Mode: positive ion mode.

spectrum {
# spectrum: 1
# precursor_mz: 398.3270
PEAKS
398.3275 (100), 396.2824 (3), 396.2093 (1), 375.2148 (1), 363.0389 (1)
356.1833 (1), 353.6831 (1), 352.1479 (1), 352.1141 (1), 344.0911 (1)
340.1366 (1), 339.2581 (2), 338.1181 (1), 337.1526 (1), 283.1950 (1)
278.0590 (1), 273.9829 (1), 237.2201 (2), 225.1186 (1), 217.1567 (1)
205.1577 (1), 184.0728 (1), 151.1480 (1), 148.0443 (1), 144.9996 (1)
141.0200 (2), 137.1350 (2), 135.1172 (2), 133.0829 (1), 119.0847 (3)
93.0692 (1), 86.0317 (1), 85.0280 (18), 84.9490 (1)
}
Tentative composition C23H44NO4+. Class: Fatty Acyls. RT 487 s.
Peak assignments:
  398.3275 = precursor
  237.2201 = C16H29O+
  205.1577 = C14H21O+
  151.1480 = C11H19+
  135.1172 = C10H15+
  119.0847 = C9H11+
  93.0692 = C7H9+
  85.0280 = C4H5O2+

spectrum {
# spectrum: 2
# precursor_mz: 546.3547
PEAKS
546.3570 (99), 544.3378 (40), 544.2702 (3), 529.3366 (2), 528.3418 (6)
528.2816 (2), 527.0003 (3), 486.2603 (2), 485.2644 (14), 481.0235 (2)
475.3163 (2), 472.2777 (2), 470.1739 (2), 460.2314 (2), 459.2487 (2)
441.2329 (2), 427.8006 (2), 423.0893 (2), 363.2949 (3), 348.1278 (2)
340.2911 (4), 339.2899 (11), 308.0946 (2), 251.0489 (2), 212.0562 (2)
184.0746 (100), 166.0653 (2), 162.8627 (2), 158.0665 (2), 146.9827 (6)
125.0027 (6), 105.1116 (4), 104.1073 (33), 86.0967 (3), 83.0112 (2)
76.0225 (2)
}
C28H53NO7P+; most likely C28H52NO7P as [M+H]+. No structure assigned. RT 501 s.
Peak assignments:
  546.3570 = precursor
  528.3418 = C28H51NO6P+
  339.2899 = C21H39O3+
  104.1073 = C5H14NO+

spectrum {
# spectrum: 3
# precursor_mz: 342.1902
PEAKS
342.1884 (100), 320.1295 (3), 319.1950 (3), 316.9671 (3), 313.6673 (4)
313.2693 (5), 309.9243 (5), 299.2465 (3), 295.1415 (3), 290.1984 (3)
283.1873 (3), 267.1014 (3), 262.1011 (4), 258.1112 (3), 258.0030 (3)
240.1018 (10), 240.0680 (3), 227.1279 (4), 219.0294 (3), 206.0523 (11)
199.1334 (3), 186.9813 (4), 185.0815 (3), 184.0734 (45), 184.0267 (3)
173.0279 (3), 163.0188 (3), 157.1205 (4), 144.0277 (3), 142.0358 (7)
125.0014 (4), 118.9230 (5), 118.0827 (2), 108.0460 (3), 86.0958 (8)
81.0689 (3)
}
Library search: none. Formula candidates: C17H28NO6+ 0.33. Low-mass fragments fit 86.0958 C5H12N+. RT 491 s.

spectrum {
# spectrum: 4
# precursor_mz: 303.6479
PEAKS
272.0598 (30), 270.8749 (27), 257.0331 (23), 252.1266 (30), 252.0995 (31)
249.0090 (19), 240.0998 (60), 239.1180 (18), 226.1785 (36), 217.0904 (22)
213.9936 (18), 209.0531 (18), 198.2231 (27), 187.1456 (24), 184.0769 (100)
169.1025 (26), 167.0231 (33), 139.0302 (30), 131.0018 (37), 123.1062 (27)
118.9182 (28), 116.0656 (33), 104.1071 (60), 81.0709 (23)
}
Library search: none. No confident formula. Low-mass fragments fit 81.0709 C6H9+. RT 484 s.

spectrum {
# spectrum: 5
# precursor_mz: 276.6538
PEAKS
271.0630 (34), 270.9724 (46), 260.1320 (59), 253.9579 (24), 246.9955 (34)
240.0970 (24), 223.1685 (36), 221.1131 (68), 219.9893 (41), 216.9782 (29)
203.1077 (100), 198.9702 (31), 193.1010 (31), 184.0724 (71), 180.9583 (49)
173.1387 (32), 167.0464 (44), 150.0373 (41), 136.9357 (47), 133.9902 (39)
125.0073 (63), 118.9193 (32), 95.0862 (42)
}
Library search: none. No confident formula. RT 498 s.

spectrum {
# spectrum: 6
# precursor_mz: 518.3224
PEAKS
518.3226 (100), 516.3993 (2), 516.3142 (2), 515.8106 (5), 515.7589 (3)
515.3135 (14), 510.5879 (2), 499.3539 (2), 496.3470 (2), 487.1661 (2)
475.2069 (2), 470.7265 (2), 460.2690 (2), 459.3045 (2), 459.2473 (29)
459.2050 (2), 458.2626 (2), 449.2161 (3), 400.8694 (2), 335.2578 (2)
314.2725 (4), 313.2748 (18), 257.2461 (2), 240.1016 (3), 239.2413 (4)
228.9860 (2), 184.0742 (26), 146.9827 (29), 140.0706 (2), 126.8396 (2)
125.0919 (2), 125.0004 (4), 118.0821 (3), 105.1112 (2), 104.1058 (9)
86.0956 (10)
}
Likely the lipid LPC 16:0 (C24H50NO7P, [M+Na]+). RT 489 s.
Peak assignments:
  518.3226 = precursor
  459.2473 = C21H41NaO7P+
  458.2626 = C21H42NNaO6P+
  313.2748 = C19H37O3+
  257.2461 = C16H33O2+
  146.9827 = C2H5NaO4P+
  140.0706 = C7H10NO2+
  104.1058 = C5H14NO+
  86.0956 = C5H12N+

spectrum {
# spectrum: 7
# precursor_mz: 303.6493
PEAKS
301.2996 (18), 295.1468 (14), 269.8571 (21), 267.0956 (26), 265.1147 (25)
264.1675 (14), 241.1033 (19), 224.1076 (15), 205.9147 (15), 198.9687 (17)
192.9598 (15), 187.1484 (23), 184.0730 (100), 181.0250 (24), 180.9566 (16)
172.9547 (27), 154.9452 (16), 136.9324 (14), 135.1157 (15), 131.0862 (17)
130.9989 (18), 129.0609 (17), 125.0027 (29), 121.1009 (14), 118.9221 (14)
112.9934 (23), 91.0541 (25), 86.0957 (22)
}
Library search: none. No confident formula. Low-mass fragments fit 91.0541 C7H7+, 86.0957 C5H12N+. Possible markers: 91.0541 (benzyl or tropylium). RT 482 s.

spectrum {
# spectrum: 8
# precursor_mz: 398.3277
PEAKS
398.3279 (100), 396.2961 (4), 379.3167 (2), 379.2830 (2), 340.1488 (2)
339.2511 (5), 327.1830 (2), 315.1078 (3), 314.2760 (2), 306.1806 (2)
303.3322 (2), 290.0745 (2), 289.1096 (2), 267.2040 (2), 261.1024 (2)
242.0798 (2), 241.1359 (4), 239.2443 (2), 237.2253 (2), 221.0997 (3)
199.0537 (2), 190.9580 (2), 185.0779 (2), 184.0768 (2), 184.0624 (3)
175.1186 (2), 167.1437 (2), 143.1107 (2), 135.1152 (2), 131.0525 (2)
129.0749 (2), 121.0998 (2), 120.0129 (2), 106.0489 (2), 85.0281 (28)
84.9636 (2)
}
Tentative composition C23H44NO4+. Class: Fatty Acyls. RT 485 s.
Peak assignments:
  398.3279 = precursor
  339.2511 = C20H35O4+
  167.1437 = C11H19O+
  121.0998 = C9H13+
  106.0489 = C3H8NO3+
  85.0281 = C4H5O2+

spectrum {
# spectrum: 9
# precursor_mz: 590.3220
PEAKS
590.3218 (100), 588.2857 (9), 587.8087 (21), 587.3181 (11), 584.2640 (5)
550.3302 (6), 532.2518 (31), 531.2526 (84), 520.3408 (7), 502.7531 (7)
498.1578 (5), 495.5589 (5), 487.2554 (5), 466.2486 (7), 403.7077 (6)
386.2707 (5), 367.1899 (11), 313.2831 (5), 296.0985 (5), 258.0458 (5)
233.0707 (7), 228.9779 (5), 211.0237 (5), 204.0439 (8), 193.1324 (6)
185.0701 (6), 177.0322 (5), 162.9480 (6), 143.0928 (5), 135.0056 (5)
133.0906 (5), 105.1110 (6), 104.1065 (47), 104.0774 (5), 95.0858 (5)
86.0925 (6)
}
Likely the lipid LPC 22:6 (C30H50NO7P, [M+Na]+). RT 483 s.
Peak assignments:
  590.3218 = precursor
  531.2526 = C27H41NaO7P+
  487.2554 = C26H41NaO5P+
  466.2486 = C28H37NO3P+
  386.2707 = C24H36NO3+
  135.0056 = C5H4NaO3+
  104.1065 = C5H14NO+
  95.0858 = C7H11+

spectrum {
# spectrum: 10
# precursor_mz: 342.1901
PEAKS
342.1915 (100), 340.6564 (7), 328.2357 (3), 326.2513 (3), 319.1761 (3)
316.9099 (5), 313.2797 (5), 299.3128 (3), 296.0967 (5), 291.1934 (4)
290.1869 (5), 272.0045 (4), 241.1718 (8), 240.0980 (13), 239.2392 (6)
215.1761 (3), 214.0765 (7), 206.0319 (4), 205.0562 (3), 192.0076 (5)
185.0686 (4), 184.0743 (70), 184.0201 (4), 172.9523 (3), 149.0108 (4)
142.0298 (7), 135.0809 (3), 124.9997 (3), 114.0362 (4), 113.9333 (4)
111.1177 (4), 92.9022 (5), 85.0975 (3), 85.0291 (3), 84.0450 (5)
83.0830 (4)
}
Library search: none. Formula candidates: C17H28NO6+ 0.32. Low-mass fragments fit 111.1177 C8H15+, 84.0450 C4H6NO+. RT 492 s.

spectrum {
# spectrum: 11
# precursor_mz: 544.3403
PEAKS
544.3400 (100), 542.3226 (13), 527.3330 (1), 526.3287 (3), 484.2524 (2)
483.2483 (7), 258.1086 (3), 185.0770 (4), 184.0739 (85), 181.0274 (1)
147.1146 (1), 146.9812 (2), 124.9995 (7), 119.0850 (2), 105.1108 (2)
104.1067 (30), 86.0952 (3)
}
Likely the lipid LPC 20:4 (C28H50NO7P, [M+H]+). RT 483 s.
Peak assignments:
  544.3400 = precursor
  184.0739 = C5H15NO4P+
  124.9995 = C2H6O4P+
  104.1067 = C5H14NO+

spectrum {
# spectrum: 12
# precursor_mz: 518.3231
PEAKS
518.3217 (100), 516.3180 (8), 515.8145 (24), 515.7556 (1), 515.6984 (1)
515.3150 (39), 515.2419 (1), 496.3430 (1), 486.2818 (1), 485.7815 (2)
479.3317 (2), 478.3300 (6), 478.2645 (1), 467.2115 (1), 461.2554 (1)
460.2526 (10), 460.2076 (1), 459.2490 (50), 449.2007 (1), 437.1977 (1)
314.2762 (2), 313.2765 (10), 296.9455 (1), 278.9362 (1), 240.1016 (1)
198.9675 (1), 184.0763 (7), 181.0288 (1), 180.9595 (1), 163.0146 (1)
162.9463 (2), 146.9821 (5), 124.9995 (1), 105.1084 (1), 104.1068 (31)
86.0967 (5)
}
Likely the lipid LPC 16:0 (C24H50NO7P, [M+Na]+). RT 497 s.
Peak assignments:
  518.3217 = precursor
  459.2490 = C21H41NaO7P+
  184.0763 = C12H10NO+
  146.9821 = C2H5NaO4P+
  104.1068 = C5H14NO+
  86.0967 = C5H12N+

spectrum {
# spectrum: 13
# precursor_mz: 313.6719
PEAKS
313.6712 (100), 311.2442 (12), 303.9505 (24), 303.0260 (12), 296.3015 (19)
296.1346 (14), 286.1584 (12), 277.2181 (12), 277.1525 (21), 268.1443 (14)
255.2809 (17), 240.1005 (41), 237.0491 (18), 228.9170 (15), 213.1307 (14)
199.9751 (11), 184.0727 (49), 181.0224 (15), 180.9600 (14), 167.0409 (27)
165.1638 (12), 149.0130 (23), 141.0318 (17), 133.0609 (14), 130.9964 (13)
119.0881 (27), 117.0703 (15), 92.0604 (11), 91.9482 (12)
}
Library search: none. No confident formula. RT 489 s.

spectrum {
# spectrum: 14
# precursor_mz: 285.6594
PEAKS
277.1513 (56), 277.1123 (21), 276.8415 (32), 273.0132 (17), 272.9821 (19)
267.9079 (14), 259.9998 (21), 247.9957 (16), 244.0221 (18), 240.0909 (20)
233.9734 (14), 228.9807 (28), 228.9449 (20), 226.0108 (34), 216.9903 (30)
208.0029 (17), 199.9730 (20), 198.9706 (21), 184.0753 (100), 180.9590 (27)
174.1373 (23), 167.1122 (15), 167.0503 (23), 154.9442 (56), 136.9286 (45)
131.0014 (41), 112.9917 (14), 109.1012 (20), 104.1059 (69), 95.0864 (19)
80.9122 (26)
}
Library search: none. No confident formula. RT 494 s.

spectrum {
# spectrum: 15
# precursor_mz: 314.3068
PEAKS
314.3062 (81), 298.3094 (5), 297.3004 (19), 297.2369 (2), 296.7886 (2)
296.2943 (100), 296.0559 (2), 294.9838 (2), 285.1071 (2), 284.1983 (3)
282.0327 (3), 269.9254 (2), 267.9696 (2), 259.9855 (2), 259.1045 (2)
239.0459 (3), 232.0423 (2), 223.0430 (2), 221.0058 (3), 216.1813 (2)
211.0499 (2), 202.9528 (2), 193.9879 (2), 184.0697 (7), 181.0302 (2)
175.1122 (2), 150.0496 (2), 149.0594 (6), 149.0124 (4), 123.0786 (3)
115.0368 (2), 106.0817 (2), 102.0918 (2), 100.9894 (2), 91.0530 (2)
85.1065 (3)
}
C19H40NO2+; most likely C19H39NO2 as [M+H]+. No structure assigned. This scan alone may not settle the call. RT 484 s.
Peak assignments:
  314.3062 = precursor
  296.2943 = C19H38NO+

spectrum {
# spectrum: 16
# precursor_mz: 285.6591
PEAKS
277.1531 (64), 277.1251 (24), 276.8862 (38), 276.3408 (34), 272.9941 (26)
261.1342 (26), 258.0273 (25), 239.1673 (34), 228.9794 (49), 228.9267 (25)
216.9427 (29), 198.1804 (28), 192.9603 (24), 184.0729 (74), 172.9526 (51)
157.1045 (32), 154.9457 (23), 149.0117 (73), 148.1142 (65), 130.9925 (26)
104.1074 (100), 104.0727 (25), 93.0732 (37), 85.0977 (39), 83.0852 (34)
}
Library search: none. No confident formula. Low-mass fragments fit 83.0852 C6H11+. RT 497 s.

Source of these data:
Organism: Mus musculus
Mass spectrometer: Bruker impact HD (Q-TOF)
Preparation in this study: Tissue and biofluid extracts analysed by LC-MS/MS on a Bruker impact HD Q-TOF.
Treatment: saline (vehicle control)
Time: embryonic day 17.5
Material: fetal liver
Study: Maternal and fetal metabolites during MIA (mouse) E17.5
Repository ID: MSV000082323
